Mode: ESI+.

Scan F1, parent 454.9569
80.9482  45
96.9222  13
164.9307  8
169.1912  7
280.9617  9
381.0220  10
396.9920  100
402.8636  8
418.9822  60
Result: Likely inorganic or metal-containing ion. (p = 0.80). Eluted at 0.3 min.

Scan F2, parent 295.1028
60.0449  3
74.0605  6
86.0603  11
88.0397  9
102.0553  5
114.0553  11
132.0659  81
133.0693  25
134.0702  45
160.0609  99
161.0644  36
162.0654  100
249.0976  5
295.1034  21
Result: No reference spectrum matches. Formula: undetermined. Fragments with one fitting formula: 132.0659 C5H10NO3+, 114.0553 C5H8NO2+, 88.0397 C3H6NO2+, 86.0603 C4H8NO+, 74.0605 C3H8NO+. Eluted at 0.5 min.

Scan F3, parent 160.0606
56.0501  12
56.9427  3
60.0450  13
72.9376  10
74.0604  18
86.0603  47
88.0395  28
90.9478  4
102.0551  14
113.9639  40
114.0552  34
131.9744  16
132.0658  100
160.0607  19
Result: Best ion formula, uncertain: C6H10NO4+. May be an in-source fragment. (p = 0.75). Eluted at 0.9 min.
Peaks: 56.0501 C3H6N+ | 60.0450 C2H6NO+ | 74.0604 C3H8NO+ | 86.0603 C4H8NO+ | 88.0395 C3H6NO2+ | 102.0551 C4H8NO2+ | 114.0552 C5H8NO2+ | 132.0658 C5H10NO3+ | 160.0607 C6H10NO4+ (precursor)

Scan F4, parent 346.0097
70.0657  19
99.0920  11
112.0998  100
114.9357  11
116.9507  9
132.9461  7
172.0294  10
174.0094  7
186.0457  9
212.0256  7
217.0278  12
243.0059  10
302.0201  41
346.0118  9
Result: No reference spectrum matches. Formula: undetermined. Losses from the precursor: CO2 to 302.0201. Fragments with one fitting formula: 99.0920 C5H11N2+, 70.0657 C4H8N+. Commonly read as 70.0657 (proline immonium), though other structures fit. Eluted at 0.4 min.

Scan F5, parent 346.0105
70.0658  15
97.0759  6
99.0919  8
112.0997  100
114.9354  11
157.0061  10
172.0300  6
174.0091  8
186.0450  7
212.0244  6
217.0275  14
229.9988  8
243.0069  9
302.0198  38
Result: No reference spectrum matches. Formula: undetermined. Losses from the precursor: CO2 to 302.0198. Fragments with one fitting formula: 99.0919 C5H11N2+, 97.0759 C5H9N2+, 70.0658 C4H8N+. Eluted at 2.2 min.

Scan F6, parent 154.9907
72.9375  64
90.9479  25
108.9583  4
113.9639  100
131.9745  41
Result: Likely inorganic or metal-containing ion. (p = 0.80). Eluted at 1.8 min.

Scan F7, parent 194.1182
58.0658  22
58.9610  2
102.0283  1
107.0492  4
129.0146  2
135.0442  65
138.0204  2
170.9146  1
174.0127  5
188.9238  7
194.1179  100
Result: C11H16NO2+; most likely C11H16NO2 as [M]+. No structure assigned. (p = 0.78). Eluted at 2.9 min.
Peaks: 58.0658 C3H8N+ | 107.0492 C7H7O+ | 135.0442 C8H7O2+ | 194.1179 C11H16NO2+ (precursor)
Possible structures for C11H16NO2 [M]+ (probability): 0.48 (4-carboxyphenyl)methyl-trimethylazanium, C[N+](C)(C)Cc1ccc(C(=O)O)cc1 | 0.03 (3-carboxyphenyl)methyl-trimethylazanium, C[N+](C)(C)Cc1cccc(C(=O)O)c1 | 0.49 something else

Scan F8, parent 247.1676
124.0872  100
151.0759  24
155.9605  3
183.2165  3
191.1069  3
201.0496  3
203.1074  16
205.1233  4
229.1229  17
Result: Composition C12H19N6+; not identified further. A better scan would help confirm this. (p = 0.90). Eluted at 2.9 min.
Peaks: 124.0872 C6H10N3+

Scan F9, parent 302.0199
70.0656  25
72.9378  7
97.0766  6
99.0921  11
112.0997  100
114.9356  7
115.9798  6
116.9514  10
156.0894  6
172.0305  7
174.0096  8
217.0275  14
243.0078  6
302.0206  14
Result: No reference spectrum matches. Formula: undetermined. Fragments with one fitting formula: 99.0921 C5H11N2+, 97.0766 C5H9N2+, 70.0656 C4H8N+. Commonly read as 70.0656 (proline immonium), though other structures fit. Eluted at 0.5 min.

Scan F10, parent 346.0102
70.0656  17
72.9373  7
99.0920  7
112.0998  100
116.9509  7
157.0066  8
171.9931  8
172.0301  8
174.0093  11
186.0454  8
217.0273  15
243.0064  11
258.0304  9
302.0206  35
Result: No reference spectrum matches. Formula: undetermined. Losses from the precursor: CO2 to 302.0206. Fragments with one fitting formula: 99.0920 C5H11N2+, 70.0656 C4H8N+. Commonly read as 70.0656 (proline immonium), though other structures fit. Eluted at 1.4 min.

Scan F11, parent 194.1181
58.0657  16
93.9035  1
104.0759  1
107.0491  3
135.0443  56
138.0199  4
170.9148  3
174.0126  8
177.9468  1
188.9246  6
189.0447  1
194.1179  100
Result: C11H16NO2+; most likely C11H16NO2 as [M]+. No structure assigned. (p = 0.78). Eluted at 1.9 min.
Peaks: 58.0657 C3H8N+ | 107.0491 C7H7O+ | 135.0443 C8H7O2+ | 194.1179 C11H16NO2+ (precursor)
Possible structures for C11H16NO2 [M]+ (probability): 0.48 (4-carboxyphenyl)methyl-trimethylazanium, C[N+](C)(C)Cc1ccc(C(=O)O)cc1 | 0.03 (3-carboxyphenyl)methyl-trimethylazanium, C[N+](C)(C)Cc1cccc(C(=O)O)c1 | 0.49 something else

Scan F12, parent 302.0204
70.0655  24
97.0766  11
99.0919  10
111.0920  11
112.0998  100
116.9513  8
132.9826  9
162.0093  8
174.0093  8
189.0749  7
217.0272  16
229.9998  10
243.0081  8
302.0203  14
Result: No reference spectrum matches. Formula: undetermined. Fragments with one fitting formula: 99.0919 C5H11N2+, 97.0766 C5H9N2+, 70.0655 C4H8N+. Commonly read as 70.0655 (proline immonium), though other structures fit. Eluted at 2.0 min.

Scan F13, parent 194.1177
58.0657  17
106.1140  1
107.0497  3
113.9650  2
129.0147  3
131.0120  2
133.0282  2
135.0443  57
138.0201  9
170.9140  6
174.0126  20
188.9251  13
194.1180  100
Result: C11H16NO2+; most likely C11H16NO2 as [M]+. No structure assigned. (p = 0.78). Eluted at 0.7 min.
Peaks: 58.0657 C3H8N+ | 107.0497 C7H7O+ | 135.0443 C8H7O2+ | 194.1180 C11H16NO2+ (precursor)
Possible structures for C11H16NO2 [M]+ (probability): 0.48 (4-carboxyphenyl)methyl-trimethylazanium, C[N+](C)(C)Cc1ccc(C(=O)O)cc1 | 0.03 (3-carboxyphenyl)methyl-trimethylazanium, C[N+](C)(C)Cc1cccc(C(=O)O)c1 | 0.49 something else

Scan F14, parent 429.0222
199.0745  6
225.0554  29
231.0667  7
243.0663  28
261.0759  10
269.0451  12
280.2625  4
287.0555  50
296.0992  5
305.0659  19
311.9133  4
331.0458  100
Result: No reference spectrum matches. Tentative formulas, best first: C16H14O12P+ 0.34. Losses from the precursor: H3PO4 to 331.0458. Eluted at 0.4 min.

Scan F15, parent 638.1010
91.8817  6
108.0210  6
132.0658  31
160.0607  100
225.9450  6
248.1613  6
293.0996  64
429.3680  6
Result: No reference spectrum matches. Tentative formulas, best first: C18H30N3O18P2+ 0.11. Fragments with one fitting formula: 132.0658 C5H10NO3+. Eluted at 0.4 min.

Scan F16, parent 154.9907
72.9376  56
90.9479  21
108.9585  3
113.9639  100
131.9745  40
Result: Likely inorganic or metal-containing ion. (p = 0.80). Eluted at 2.4 min.

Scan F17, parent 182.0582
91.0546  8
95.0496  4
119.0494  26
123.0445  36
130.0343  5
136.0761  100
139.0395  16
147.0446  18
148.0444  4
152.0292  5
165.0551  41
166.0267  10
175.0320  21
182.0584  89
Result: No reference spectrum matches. Formula: undetermined. Fragments with one fitting formula: 139.0395 C7H7O3+, 123.0445 C7H7O2+, 91.0546 C7H7+. Eluted at 0.3 min.

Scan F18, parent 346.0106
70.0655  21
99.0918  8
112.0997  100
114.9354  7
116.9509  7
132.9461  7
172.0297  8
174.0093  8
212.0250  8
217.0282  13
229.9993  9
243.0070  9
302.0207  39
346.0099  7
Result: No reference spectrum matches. Formula: undetermined. Losses from the precursor: CO2 to 302.0207. Fragments with one fitting formula: 99.0918 C5H11N2+, 70.0655 C4H8N+. Commonly read as 70.0655 (proline immonium), though other structures fit. Eluted at 2.9 min.

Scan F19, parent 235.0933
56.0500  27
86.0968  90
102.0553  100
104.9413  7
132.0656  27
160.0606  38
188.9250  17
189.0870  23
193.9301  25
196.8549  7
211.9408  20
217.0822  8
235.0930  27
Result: Tentatively Ethylenediaminetriacetic acid, O=C(O)CNCCN(CC(=O)O)CC(=O)O (C8H14N2O6, [M+H]+). Class: Carboxylic acids and derivatives. (p = 0.65). Eluted at 2.0 min.
Peaks: 56.0500 C3H6N+ | 86.0968 C5H12N+ | 102.0553 C4H8NO2+ | 132.0656 C5H10NO3+ | 160.0606 C6H10NO4+ | 189.0870 C7H13N2O4+ | 217.0822 C8H13N2O5+ | 235.0930 C8H15N2O6+ (precursor)
Possible structures for C8H14N2O6 [M+H]+ (probability): 0.65 Ethylenediaminetriacetic acid, O=C(O)CNCCN(CC(=O)O)CC(=O)O | 0.35 something else

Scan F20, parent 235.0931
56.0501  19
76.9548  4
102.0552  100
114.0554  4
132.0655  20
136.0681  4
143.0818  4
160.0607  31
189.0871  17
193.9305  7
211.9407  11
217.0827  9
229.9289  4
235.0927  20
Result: Tentatively Ethylenediaminetriacetic acid, O=C(O)CNCCN(CC(=O)O)CC(=O)O (C8H14N2O6, [M+H]+). Class: Carboxylic acids and derivatives. (p = 0.70). Eluted at 1.6 min.
Peaks: 56.0501 C3H6N+ | 102.0552 C4H8NO2+ | 114.0554 C5H8NO2+ | 132.0655 C5H10NO3+ | 143.0818 C6H11N2O2+ | 160.0607 C6H10NO4+ | 189.0871 C7H13N2O4+ | 217.0827 C8H13N2O5+ | 235.0927 C8H15N2O6+ (precursor)
Possible structures for C8H14N2O6 [M+H]+ (probability): 0.70 Ethylenediaminetriacetic acid, O=C(O)CNCCN(CC(=O)O)CC(=O)O | 0.30 something else

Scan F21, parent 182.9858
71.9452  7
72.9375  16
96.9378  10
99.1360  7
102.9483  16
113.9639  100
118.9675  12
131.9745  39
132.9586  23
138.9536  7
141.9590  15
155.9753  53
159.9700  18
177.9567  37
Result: Likely inorganic or metal-containing ion. (p = 0.80). Eluted at 2.8 min.

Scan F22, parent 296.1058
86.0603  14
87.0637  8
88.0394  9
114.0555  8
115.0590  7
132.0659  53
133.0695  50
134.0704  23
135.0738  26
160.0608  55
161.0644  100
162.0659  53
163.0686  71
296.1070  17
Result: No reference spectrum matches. Formula: undetermined. Fragments with one fitting formula: 132.0659 C5H10NO3+, 114.0555 C5H8NO2+, 88.0394 C3H6NO2+, 86.0603 C4H8NO+. Eluted at 0.5 min.

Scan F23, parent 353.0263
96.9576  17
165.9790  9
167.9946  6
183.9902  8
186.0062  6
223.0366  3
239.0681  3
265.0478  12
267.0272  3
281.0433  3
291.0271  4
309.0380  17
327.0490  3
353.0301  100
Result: Reads as calcium adduct ion (CaC10H14N2O8Na+). (p = 0.81). Eluted at 0.3 min.

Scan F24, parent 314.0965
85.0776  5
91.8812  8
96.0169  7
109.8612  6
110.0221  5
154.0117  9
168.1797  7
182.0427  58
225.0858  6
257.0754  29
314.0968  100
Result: C10H17N3NaO7+; most likely C10H17N3O7 as [M+Na]+. No structure assigned. Class: Carboxylic acids and derivatives. A better scan would help confirm this. (p = 0.79). Eluted at 0.4 min.
Peaks: 110.0221 C3H5NNaO2+ | 154.0117 C4H5NNaO4+ | 182.0427 C6H9NNaO4+ | 225.0858 C8H14N2NaO4+ | 257.0754 C8H14N2NaO6+ | 314.0968 C10H17N3NaO7+ (precursor)
Possible structures for C10H17N3O7 [M+Na]+ (probability): 0.38 NC(=O)CN(CCN(CC(=O)O)CC(=O)O)CC(=O)O | 0.03 O=C(O)CNC(=O)CNCCN(CC(=O)O)CC(=O)O (in silico) | 0.59 something else

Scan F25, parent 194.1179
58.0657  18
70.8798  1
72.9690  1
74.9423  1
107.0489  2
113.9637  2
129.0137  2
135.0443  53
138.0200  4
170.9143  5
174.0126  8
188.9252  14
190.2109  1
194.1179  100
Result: C11H16NO2+; most likely C11H16NO2 as [M]+. No structure assigned. (p = 0.78). Eluted at 1.2 min.
Peaks: 58.0657 C3H8N+ | 107.0489 C7H7O+ | 135.0443 C8H7O2+ | 194.1179 C11H16NO2+ (precursor)
Possible structures for C11H16NO2 [M]+ (probability): 0.48 (4-carboxyphenyl)methyl-trimethylazanium, C[N+](C)(C)Cc1ccc(C(=O)O)cc1 | 0.03 (3-carboxyphenyl)methyl-trimethylazanium, C[N+](C)(C)Cc1cccc(C(=O)O)c1 | 0.49 something else

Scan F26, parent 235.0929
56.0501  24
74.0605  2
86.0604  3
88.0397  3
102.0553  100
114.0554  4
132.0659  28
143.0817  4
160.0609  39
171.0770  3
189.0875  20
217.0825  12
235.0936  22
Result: Likely Ethylenediaminetriacetic acid, O=C(O)CNCCN(CC(=O)O)CC(=O)O (C8H14N2O6, [M+H]+). Class: Carboxylic acids and derivatives. (p = 0.71). Eluted at 0.4 min.
Peaks: 56.0501 C3H6N+ | 102.0553 C4H8NO2+ (piece *CCNCC(=O)O) | 132.0659 C5H10NO3+ | 160.0609 C6H10NO4+ (piece *CCN(CC(=O)O)CC(=O)O) | 189.0875 C7H13N2O4+ | 217.0825 C8H13N2O5+ | 235.0936 C8H15N2O6+ (precursor)
Possible structures for C8H14N2O6 [M+H]+ (probability): 0.71 Ethylenediaminetriacetic acid, O=C(O)CNCCN(CC(=O)O)CC(=O)O | 0.29 something else

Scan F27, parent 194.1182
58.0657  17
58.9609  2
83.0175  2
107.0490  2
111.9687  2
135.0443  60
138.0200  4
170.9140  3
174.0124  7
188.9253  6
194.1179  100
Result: C11H16NO2+; most likely C11H16NO2 as [M]+. No structure assigned. (p = 0.78). Eluted at 2.4 min.
Peaks: 58.0657 C3H8N+ | 107.0490 C7H7O+ | 135.0443 C8H7O2+ | 194.1179 C11H16NO2+ (precursor)
Possible structures for C11H16NO2 [M]+ (probability): 0.48 (4-carboxyphenyl)methyl-trimethylazanium, C[N+](C)(C)Cc1ccc(C(=O)O)cc1 | 0.03 (3-carboxyphenyl)methyl-trimethylazanium, C[N+](C)(C)Cc1cccc(C(=O)O)c1 | 0.49 something else

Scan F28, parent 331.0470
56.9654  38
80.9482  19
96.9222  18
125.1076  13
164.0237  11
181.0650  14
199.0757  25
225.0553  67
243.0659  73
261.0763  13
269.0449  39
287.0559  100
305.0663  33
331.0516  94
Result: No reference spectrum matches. Formula: undetermined. Losses from the precursor: CO2 to 287.0559. Fragments with one fitting formula: 125.1076 C7H13N2+. Eluted at 0.3 min.

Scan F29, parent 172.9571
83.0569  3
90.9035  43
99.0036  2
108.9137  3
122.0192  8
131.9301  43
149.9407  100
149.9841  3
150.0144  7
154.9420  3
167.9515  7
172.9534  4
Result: Likely inorganic or metal-containing ion. (p = 0.80). Eluted at 2.3 min.

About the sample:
Source: Homo sapiens
Instrument: Q Exactive
Study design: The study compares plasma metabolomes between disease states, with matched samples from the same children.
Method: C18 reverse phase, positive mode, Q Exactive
Clinical group: convalescent (healthy)
Material: blood plasma
Extract: methanol-water 4:1
Study: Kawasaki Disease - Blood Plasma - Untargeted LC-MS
